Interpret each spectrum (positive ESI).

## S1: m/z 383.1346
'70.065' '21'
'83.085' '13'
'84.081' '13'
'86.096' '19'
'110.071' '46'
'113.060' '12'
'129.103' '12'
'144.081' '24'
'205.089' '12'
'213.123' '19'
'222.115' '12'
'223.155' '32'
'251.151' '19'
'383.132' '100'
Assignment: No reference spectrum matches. Formula: undetermined. Fragments with one fitting formula: 144.081 C10H10N+, 129.103 C6H13N2O+, 86.096 C5H12N+, 84.081 C5H10N+, 83.085 C6H11+, 70.065 C4H8N+. Often a marker: 86.096 (leucine or isoleucine immonium), 84.081 (lysine or pipecolate immonium), 70.065 (proline immonium); isomers are possible. Retention time: 1.3 min.

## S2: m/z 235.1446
'72.081' '22' [C4H10N+ from *CCCCN]
'89.107' '11' [C4H13N2+ from *NCCCCN]
'90.055' '9' [C3H8NO2+]
'119.049' '3'
'147.044' '100' [C9H7O2+ coumaroyl acylium]
'148.047' '11'
'152.071' '6' [C8H10NO2+ (C5H9N lost)]
'170.081' '14'
'177.054' '4'
'181.050' '3'
'188.092' '14'
'218.118' '22' [C13H16NO2+ (NH3 lost)]
'219.122' '4'
'235.144' '21' [C13H19N2O2+ (precursor)]
Assignment: Likely Coumaroyl putrescin, NCCCCNC(=O)C=Cc1ccc(O)cc1 (C13H18N2O2, [M+H]+). Likely class: Cinnamic acids and derivatives. Estimated probability 0.85. Retention time: 1.2 min.
Chance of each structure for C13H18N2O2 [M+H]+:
- Coumaroyl putrescin, NCCCCNC(=O)C=Cc1ccc(O)cc1 (0.85)
- something else (0.15)

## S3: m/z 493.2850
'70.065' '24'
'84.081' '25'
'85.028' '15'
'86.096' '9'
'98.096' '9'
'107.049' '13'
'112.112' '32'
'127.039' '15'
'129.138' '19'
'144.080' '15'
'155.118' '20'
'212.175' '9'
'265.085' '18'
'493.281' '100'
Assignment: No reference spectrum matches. Formula: undetermined. Fragments with one fitting formula: 144.080 C10H10N+, 129.138 C7H17N2+, 112.112 C7H14N+, 98.096 C6H12N+, 86.096 C5H12N+, 85.028 C4H5O2+, 84.081 C5H10N+, 70.065 C4H8N+. Often a marker: 86.096 (leucine or isoleucine immonium), 84.081 (lysine or pipecolate immonium), 70.065 (proline immonium); isomers are possible. Retention time: 1.3 min.

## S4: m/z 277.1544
'114.066' '24'
'120.081' '6' [C8H10N+]
'132.044' '15' [C8H6NO+]
'132.081' '20' [C9H10N+]
'144.080' '6' [C10H10N+]
'146.045' '4'
'146.060' '30' [C9H8NO+]
'188.071' '42' [C11H10NO2+ (C4H11NO lost)]
'189.074' '4'
'190.086' '38' [C11H12NO2+ (C4H9NO lost)]
'218.081' '100' [C12H12NO3+ (C3H9N lost)]
'219.085' '17'
'231.113' '16' [C13H15N2O2+ (C2H6O lost)]
'277.154' '56' [C15H21N2O3+ (precursor)]
Assignment: Tentative composition C15H21N2O3+. Estimated probability 0.82. Retention time: 1.3 min.

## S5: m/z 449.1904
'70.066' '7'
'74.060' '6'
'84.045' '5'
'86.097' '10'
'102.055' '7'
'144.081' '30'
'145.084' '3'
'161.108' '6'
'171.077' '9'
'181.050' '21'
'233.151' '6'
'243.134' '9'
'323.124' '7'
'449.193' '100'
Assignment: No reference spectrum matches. Formula: undetermined. Fragments with one fitting formula: 144.081 C10H10N+, 102.055 C4H8NO2+, 86.097 C5H12N+, 84.045 C4H6NO+, 74.060 C3H8NO+, 70.066 C4H8N+. Often a marker: 86.097 (leucine or isoleucine immonium), 84.045 (glutamate or glutamine fragment), 70.066 (proline immonium); isomers are possible. Retention time: 1.3 min.

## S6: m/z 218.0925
'72.081' '5'
'86.096' '4'
'96.045' '3' [C5H6NO+]
'107.049' '5' [C7H7O+]
'120.081' '2' [C8H10N+ (C3H2N2O2 lost)]
'146.060' '2' [C9H8NO+ (C2H4N2O lost)]
'148.076' '14' [C9H10NO+ (C2H2N2O lost)]
'154.086' '3'
'172.953' '3'
'176.037' '4'
'190.098' '4' [C10H12N3O+ (CO lost)]
'194.943' '4'
'203.068' '4' [C10H9N3O2+•]
'218.093' '100' [C11H12N3O2+ (precursor)]
Assignment: [M+H]+ of C11H11N3O2; best candidate, uncertain: CN1C(=N)NC(=O)C1=Cc1ccc(O)cc1. Likely class: Carboxylic acids and derivatives. Estimated probability 0.50. Retention time: 1.3 min.
Chance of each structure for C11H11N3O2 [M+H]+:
- CN1C(=N)NC(=O)C1=Cc1ccc(O)cc1 (0.50)
- something else (0.50)

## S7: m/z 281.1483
'70.066' '8' [C4H8N+]
'72.081' '14' [C4H10N+]
'86.096' '10' [C5H12N+]
'129.102' '9' [C6H13N2O+]
'136.076' '22' [C8H10NO+]
'145.029' '16' [C9H5O2+]
'147.092' '29' [C9H11N2+]
'165.055' '7' [C9H9O3+]
'177.055' '93' [C10H9O3+]
'178.059' '10'
'218.081' '10' [C12H12NO3+ (C2H9NO lost)]
'262.071' '9'
'263.139' '9' [C14H19N2O3+ (H2O lost)]
'281.149' '100' [C14H21N2O4+ (precursor)]
Assignment: Tentative composition C14H21N2O4+. A better scan would help confirm this. Estimated probability 0.87. Retention time: 1.4 min.

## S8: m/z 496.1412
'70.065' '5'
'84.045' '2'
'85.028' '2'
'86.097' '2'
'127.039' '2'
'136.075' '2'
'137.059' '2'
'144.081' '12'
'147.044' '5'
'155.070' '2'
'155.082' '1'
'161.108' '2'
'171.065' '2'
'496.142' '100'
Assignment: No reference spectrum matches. Formula: undetermined. Fragments with one fitting formula: 161.108 C10H13N2+, 144.081 C10H10N+, 86.097 C5H12N+, 85.028 C4H5O2+, 84.045 C4H6NO+, 70.065 C4H8N+. Often a marker: 70.065 (proline immonium); isomers are possible. Retention time: 1.3 min.

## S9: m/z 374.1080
'72.081' '3'
'86.097' '12'
'119.049' '4' [C8H7O+]
'144.081' '2'
'147.044' '100' [C9H7O2+]
'148.047' '13'
'151.039' '2'
'181.049' '10' [C9H9O4+]
'199.181' '3'
Assignment: Tentative composition C15H20NO10+. Estimated probability 0.64. Retention time: 1.2 min.

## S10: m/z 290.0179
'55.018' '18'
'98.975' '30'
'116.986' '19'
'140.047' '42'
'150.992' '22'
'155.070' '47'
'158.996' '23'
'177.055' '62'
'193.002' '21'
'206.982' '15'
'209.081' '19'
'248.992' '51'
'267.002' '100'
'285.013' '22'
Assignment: Reads as calcium adduct ion (CaC8H12NO8+). Estimated probability 0.52. Retention time: 1.2 min.

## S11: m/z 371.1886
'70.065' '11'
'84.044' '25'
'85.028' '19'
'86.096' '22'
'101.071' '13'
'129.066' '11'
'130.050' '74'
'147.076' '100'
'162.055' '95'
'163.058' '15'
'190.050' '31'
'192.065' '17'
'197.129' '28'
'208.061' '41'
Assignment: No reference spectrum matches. Formula: undetermined. Fragments with one fitting formula: 147.076 C5H11N2O3+, 130.050 C5H8NO3+, 129.066 C5H9N2O2+, 101.071 C4H9N2O+, 86.096 C5H12N+, 85.028 C4H5O2+, 84.044 C4H6NO+, 70.065 C4H8N+. Often a marker: 86.096 (leucine or isoleucine immonium), 84.044 (glutamate or glutamine fragment); isomers are possible. Retention time: 1.2 min.

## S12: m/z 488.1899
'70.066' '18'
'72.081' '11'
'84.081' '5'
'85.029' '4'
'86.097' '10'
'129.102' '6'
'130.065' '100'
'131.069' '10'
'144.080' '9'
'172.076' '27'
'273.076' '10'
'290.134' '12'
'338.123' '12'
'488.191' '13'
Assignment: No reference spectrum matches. Formula: undetermined. Fragments with one fitting formula: 144.080 C10H10N+, 130.065 C9H8N+, 86.097 C5H12N+, 84.081 C5H10N+, 72.081 C4H10N+, 70.066 C4H8N+. Often a marker: 130.065 (indole methylene), 70.066 (proline immonium); isomers are possible. Retention time: 1.4 min.

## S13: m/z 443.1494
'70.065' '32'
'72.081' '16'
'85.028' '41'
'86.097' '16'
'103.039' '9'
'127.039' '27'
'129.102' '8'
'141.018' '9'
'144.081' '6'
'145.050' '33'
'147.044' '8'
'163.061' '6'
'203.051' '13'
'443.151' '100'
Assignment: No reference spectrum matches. Formula: undetermined. Fragments with one fitting formula: 144.081 C10H10N+, 103.039 C4H7O3+, 86.097 C5H12N+, 85.028 C4H5O2+, 72.081 C4H10N+, 70.065 C4H8N+. Often a marker: 86.097 (leucine or isoleucine immonium), 70.065 (proline immonium); isomers are possible. Retention time: 1.3 min.

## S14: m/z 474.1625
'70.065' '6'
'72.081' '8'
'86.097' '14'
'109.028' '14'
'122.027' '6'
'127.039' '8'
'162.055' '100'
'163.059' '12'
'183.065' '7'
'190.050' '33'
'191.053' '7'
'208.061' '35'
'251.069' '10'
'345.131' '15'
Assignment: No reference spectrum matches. Formula: undetermined. Fragments with one fitting formula: 86.097 C5H12N+, 72.081 C4H10N+, 70.065 C4H8N+. Retention time: 1.2 min.

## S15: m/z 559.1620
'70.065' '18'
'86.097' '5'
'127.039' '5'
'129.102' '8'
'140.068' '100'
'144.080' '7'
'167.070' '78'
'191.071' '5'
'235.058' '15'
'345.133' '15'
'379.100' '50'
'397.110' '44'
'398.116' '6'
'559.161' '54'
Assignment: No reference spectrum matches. Formula: undetermined. Mass differences fit C6H10O5 to 397.110, C6H12O6 to 379.100, C12H20O10 to 235.058. Fragments with one fitting formula: 144.080 C10H10N+, 70.065 C4H8N+. Often a marker: 70.065 (proline immonium); isomers are possible. Retention time: 1.3 min.

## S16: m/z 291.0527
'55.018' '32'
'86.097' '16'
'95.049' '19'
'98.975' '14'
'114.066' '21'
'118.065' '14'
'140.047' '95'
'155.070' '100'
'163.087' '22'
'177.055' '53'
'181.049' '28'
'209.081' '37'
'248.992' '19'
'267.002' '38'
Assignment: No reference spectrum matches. Formula: undetermined. Fragments with one fitting formula: 118.065 C8H8N+, 86.097 C5H12N+, 55.018 C3H3O+. Often a marker: 86.097 (leucine or isoleucine immonium); isomers are possible. Retention time: 1.3 min.

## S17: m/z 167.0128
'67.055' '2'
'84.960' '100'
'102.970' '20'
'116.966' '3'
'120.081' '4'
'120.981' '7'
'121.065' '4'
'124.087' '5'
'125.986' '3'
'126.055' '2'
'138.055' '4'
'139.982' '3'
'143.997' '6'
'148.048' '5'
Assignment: Reads as calcium adduct ion (CaC5H7N2O2+). Estimated probability 0.86. Retention time: 1.3 min.

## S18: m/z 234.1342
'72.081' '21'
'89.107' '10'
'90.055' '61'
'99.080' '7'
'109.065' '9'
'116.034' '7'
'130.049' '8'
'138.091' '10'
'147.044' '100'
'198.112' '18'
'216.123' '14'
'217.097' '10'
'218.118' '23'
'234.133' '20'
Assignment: Ion C10H20NO5+, likely [M+H]+ of C10H19NO5; structure open. Retention time: 1.3 min.

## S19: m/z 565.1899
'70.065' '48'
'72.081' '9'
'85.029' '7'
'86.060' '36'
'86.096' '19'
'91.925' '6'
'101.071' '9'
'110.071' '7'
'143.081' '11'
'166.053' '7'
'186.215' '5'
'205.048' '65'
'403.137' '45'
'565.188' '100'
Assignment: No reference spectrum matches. Tentative formulas, best first: C26H30N4NaO9+ (86% of fragment height). Mass differences fit C6H10O5 to 403.137. Fragments with one fitting formula: 143.081 C6H11N2O2+, 101.071 C4H9N2O+, 86.096 C5H12N+, 86.060 C4H8NO+, 85.029 C4H5O2+, 72.081 C4H10N+, 70.065 C4H8N+. Often a marker: 86.096 (leucine or isoleucine immonium), 70.065 (proline immonium); isomers are possible. Retention time: 1.4 min.

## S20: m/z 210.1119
'69.070' '10' [C5H9+]
'96.044' '59' [C5H6NO+]
'121.065' '15' [C8H9O+ (C3H7NO2 lost)]
'136.076' '8' [C8H10NO+ (C3H6O2 lost)]
'136.112' '9' [C9H14N+ (C2H2O3 lost)]
'137.059' '9' [C8H9O2+ (C3H7NO lost)]
'141.102' '8'
'151.075' '7' [C9H11O2+ (C2H5NO lost)]
'153.138' '9'
'167.070' '8' [C9H11O3+ (C2H5N lost)]
'168.076' '9'
'182.045' '24'
'192.101' '7' [C11H14NO2+ (H2O lost)]
'210.112' '100' [C11H16NO3+ (precursor)]
Assignment: Ion C11H16NO3+, likely [M+H]+ of C11H15NO3; structure open. Estimated probability 0.82. Retention time: 1.3 min.

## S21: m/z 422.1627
'57.034' '10' [C3H5O+]
'70.065' '8'
'84.045' '8'
'86.096' '12'
'111.044' '10' [C6H7O2+]
'125.060' '20' [C7H9O2+]
'144.081' '59'
'151.039' '14' [C8H7O3+]
'161.107' '12'
'169.050' '100' [C8H9O4+]
'170.053' '9'
'181.049' '15' [C9H9O4+]
'207.102' '20' [C12H15O3+]
'243.086' '50' [C11H15O6+]
Assignment: Tentative composition C17H28NO11+. A better scan would help confirm this. Estimated probability 0.73. Retention time: 1.3 min.

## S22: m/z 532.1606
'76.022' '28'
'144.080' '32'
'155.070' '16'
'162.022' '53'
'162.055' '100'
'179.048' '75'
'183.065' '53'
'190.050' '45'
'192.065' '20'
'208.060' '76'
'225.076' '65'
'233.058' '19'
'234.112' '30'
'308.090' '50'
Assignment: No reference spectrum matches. Tentative formulas, best first: C21H30N3O11S+ (100% of fragment height). Fragments with one fitting formula: 144.080 C10H10N+. Retention time: 1.3 min.

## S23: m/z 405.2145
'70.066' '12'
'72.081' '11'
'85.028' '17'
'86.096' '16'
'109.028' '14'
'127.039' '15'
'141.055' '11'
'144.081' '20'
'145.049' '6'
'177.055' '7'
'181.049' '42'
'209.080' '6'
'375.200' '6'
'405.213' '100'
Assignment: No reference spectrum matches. Formula: undetermined. Fragments with one fitting formula: 144.081 C10H10N+, 86.096 C5H12N+, 85.028 C4H5O2+, 72.081 C4H10N+, 70.066 C4H8N+. Often a marker: 86.096 (leucine or isoleucine immonium), 70.066 (proline immonium); isomers are possible. Retention time: 1.2 min.

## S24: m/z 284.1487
'70.065' '3'
'72.081' '3'
'84.081' '2'
'85.028' '3'
'97.029' '3'
'121.028' '25' [C7H5O2+]
'122.032' '3'
'139.039' '4' [C7H7O3+]
'181.049' '12' [C9H9O4+]
'225.076' '100' [C11H13O5+ (C3H9N lost)]
'226.079' '12'
'252.134' '2'
'284.150' '8' [C14H22NO5+ (precursor)]
Assignment: Ion C14H22NO5+, likely [M]+ of C14H22NO5; structure open. Estimated probability 0.71. Retention time: 1.3 min.
Chance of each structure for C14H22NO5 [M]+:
- COc1cc(C(=O)OCC[N+](C)(C)C)cc(OC)c1O (in silico) (0.15)
- something else (0.85)

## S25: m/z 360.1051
'84.081' '16' [C5H10N+]
'85.029' '64' [C4H5O2+]
'86.097' '30' [C5H12N+]
'97.029' '23' [C5H5O2+]
'102.091' '40' [C5H12NO+]
'127.039' '63' [C6H7O3+]
'129.102' '47'
'144.081' '41' [C10H10N+]
'145.050' '46' [C6H9O4+]
'147.044' '25' [C9H7O2+]
'151.039' '44' [C8H7O3+]
'166.062' '19' [C9H10O3+•]
'181.050' '17' [C9H9O4+]
'360.105' '100' [C16H19NNaO7+ (precursor)]
Assignment: Ion C16H19NNaO7+, likely [M+Na]+ of C16H19NO7; structure open. Another ion of the same compound would help confirm this. Estimated probability 0.81. Retention time: 1.3 min.

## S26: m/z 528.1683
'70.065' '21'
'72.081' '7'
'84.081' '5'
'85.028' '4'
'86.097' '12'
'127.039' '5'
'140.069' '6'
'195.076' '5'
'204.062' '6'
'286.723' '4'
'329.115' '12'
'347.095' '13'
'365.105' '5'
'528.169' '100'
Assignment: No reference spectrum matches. Formula: undetermined. Mass differences fit C12H20O10 to 204.062. Fragments with one fitting formula: 86.097 C5H12N+, 85.028 C4H5O2+, 84.081 C5H10N+, 72.081 C4H10N+, 70.065 C4H8N+. Often a marker: 86.097 (leucine or isoleucine immonium), 84.081 (lysine or pipecolate immonium), 70.065 (proline immonium); isomers are possible. Retention time: 1.3 min.

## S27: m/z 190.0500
'56.965' '2'
'73.029' '3'
'85.028' '2'
'105.963' '2'
'116.966' '6'
'120.081' '13'
'121.028' '2'
'121.966' '12'
'139.982' '10'
'146.060' '11' [C9H8NO+ (CO2 lost)]
'162.055' '100' [C9H8NO2+ (CO lost)]
'163.059' '11'
'167.977' '17'
'190.050' '87' [C10H8NO3+ (precursor)]
Assignment: Ion C10H8NO3+, likely [M+H]+ of C10H7NO3; structure open. A better scan would help confirm this. Estimated probability 0.84. Retention time: 1.4 min.
Chance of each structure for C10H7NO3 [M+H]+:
- 2,8b-dihydro-1aH-oxireno[2,3-a][3]benzazepine-3,4-dione, O=C1NC2OC2c2ccccc2C1=O (0.13)
- Kynurenic acid, O=C(O)c1cc(=O)c2ccccc2[nH]1 (0.08)
- oxepino[4,5-b]pyridine-3-carboxylic acid, O=C(O)c1cnc2c(c1)C=COC=C2 (0.03)
- something else (0.76)

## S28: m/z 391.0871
'57.070' '5' [C4H9+]
'71.086' '7' [C5H11+]
'86.097' '5'
'138.055' '7'
'144.081' '15'
'149.023' '48' [C8H5O3+]
'166.050' '8'
'167.034' '6' [C8H7O4+]
'181.049' '100' [C9H9O4+]
'182.053' '12'
'212.055' '9'
'230.139' '5'
'307.164' '8'
'355.187' '8'
Assignment: Ion C15H19O12+, likely [M+H]+ of C15H18O12; structure open. Estimated probability 0.86. Retention time: 1.3 min.
Chance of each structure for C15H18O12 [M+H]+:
- COc1cc(C(=O)OC(C(=O)O)C(O)C(O)C(O)C(=O)O)cc(OC)c1O (in silico) (0.16)
- COc1cc(C(=O)O)cc(OC)c1OC(=O)C(O)C(O)C(O)C(O)C(=O)O (in silico) (0.04)
- COC(=O)C(O)C(O)C(O)C(OC(=O)c1c(C)cc(O)c(O)c1O)C(=O)O (0.03)
- something else (0.77)

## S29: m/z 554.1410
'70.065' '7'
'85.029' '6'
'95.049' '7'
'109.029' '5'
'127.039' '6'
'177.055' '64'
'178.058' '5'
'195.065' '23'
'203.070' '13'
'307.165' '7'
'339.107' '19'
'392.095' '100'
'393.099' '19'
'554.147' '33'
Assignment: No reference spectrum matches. Formula: undetermined. Fragments with one fitting formula: 95.049 C6H7O+, 85.029 C4H5O2+, 70.065 C4H8N+. Retention time: 1.4 min.

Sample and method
Organism or sample type: Mus musculus
MS platform: Q Exactive
Study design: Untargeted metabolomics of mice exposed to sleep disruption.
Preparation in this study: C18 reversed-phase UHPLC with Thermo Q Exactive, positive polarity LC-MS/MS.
Treatment: sleep disruption (group not specified)
Strain: C57BL/6N
Method: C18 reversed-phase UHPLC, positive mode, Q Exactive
Dataset: ONR MouseStudy
MassIVE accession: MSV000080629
